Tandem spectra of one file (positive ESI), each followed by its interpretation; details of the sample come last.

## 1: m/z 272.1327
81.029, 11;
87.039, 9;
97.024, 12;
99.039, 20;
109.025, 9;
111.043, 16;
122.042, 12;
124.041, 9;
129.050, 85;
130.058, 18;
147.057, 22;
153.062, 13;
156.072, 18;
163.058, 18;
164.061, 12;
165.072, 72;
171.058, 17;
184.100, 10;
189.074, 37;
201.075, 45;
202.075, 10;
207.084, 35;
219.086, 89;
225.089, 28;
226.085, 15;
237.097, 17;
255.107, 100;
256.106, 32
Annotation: Neutral losses: NH3 to 255.107, H2O + NH3 to 237.097. tR 0.3 min.

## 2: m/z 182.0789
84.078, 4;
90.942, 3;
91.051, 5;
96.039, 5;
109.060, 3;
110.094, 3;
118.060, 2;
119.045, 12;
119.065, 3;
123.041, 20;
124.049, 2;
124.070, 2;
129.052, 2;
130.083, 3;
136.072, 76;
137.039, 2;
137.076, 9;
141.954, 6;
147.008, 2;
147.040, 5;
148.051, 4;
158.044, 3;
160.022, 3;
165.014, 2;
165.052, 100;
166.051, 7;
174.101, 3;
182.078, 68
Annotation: Neutral losses: NH3 to 165.052, CH2O2 to 136.072. Ion formula probably C9H12NO3+. A better scan would help confirm this. tR 0.3 min.

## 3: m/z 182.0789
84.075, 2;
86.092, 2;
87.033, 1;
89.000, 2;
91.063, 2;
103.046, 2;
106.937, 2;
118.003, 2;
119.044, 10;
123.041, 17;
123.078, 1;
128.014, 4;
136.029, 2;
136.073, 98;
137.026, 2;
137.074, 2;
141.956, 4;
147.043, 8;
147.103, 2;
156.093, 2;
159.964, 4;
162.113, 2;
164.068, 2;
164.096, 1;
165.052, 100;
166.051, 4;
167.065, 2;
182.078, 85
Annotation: Neutral losses: NH3 to 165.052, CH2O2 to 136.073. Ion formula probably C9H12NO3+. A better scan would help confirm this. tR 0.4 min.

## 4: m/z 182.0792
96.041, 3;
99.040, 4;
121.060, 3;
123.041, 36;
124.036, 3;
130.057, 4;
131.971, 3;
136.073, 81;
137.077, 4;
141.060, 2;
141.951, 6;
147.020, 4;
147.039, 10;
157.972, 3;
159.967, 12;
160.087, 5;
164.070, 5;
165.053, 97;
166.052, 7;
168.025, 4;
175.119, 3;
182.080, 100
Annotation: Neutral losses: NH3 to 165.053, CH2O2 to 136.073. The ion is C9H12NO3+. A better scan would help confirm this. tR 0.4 min.

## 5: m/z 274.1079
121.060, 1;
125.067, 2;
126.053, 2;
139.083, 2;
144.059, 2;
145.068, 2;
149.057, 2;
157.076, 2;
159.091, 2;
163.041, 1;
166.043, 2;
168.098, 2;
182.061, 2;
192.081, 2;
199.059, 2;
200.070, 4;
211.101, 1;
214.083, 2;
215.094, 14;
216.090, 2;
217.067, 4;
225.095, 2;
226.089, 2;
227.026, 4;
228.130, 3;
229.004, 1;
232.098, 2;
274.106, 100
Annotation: Neutral losses: C2H2O to 232.098. Ion formula probably C15H16NO4+. tR 0.4 min.

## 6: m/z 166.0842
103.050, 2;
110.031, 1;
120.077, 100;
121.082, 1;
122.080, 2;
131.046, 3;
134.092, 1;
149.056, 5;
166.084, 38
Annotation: Neutral losses: CH2O2 to 120.077. Ion formula probably C9H12NO2+. A better scan would help confirm this. tR 0.6 min.

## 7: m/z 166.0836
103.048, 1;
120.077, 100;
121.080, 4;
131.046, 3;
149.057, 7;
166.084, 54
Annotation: Neutral losses: CH2O2 to 120.077. Ion formula probably C7H13NNaO2+. This ion alone may not settle the call. Estimated probability 0.61. tR 0.6 min.

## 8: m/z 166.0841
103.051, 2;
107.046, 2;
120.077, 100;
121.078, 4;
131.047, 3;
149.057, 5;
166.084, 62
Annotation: Neutral losses: CH2O2 to 120.077. Candidate ion formulas, none certain: C7H13NNaO2+ 0.19. tR 0.6 min.

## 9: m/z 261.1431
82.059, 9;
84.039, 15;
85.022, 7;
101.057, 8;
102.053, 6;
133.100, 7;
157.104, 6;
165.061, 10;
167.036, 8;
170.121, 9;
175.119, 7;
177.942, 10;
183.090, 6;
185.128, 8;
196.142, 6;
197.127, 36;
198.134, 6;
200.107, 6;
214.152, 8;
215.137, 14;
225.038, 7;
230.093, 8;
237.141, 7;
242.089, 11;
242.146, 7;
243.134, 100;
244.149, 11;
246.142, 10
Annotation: Neutral losses: CH2O2 to 215.137, CH2O2 + H2O to 197.127. Tentatively gamma-Glutamylleucine, CC(C)CC(NC(=O)CCC(N)C(=O)O)C(=O)O or a related isomer (C11H20N2O5, [M+H]+). A better scan would help confirm this. Estimated probability 0.69. tR 0.7 min.
Candidates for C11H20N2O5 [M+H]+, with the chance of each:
- gamma-Glutamylleucine, CC(C)CC(NC(=O)CCC(N)C(=O)O)C(=O)O: 0.28
- not listed: 0.72

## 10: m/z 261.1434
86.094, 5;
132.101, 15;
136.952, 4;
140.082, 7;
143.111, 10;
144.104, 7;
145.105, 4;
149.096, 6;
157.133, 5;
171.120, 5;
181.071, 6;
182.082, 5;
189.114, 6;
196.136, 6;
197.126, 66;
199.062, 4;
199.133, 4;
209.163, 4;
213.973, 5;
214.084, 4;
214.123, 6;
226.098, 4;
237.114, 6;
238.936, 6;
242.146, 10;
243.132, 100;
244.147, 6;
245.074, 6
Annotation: Neutral losses: H2O to 243.132, CH2O2 + H2O to 197.126, C5H7NO3 to 132.101. C11H21N2O5+; most likely C11H20N2O5 as [M+H]+. No structure assigned. Estimated probability 0.77. tR 0.8 min.

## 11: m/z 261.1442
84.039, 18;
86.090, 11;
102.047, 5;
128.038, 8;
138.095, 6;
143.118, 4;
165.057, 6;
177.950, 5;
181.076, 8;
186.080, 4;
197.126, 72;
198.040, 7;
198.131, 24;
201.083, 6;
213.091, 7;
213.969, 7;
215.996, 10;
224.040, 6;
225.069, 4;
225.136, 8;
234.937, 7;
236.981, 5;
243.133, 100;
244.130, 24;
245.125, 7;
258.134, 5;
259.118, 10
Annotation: Neutral losses: H2O to 243.133, CH2O2 + H2O to 197.126. [M+H]+ of C11H20N2O5; probably gamma-Glutamylleucine, CC(C)CC(NC(=O)CCC(N)C(=O)O)C(=O)O or a near isomer. Likely class: Carboxylic acids and derivatives. Estimated probability 0.74. tR 0.8 min.
Candidates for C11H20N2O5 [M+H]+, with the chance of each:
- gamma-Glutamylleucine, CC(C)CC(NC(=O)CCC(N)C(=O)O)C(=O)O: 0.45
- not listed: 0.55

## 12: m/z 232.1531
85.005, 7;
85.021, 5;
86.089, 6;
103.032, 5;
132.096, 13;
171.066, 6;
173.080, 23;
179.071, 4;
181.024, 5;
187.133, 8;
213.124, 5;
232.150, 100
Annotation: Neutral losses: CH3NO to 187.133, C3H9N to 173.080. tR 0.8 min.

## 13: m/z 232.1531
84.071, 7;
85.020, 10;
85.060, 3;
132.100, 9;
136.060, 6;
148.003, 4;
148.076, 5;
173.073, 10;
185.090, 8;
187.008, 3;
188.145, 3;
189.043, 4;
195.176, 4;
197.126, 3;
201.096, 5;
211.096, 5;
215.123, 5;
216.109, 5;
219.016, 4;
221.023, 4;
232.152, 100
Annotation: Ion formula probably C11H22NO4+. A better scan would help confirm this. tR 0.8 min.

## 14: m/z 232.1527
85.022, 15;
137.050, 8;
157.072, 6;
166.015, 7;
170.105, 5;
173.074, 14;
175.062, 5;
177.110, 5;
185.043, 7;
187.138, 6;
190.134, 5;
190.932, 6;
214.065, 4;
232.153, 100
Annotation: The ion is C11H22NO4+. A better scan would help confirm this. tR 0.9 min.

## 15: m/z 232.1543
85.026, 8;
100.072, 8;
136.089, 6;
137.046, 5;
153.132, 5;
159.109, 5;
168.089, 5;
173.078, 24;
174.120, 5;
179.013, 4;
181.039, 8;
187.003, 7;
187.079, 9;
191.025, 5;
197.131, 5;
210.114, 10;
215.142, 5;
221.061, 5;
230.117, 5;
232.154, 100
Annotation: The ion is C11H22NO4+. A better scan would help confirm this. tR 0.9 min.

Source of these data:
Sample origin: Homo sapiens
Acquired on: maXis
Sample: material: feces; clinical group: healthy
Project: DrugMetabolism
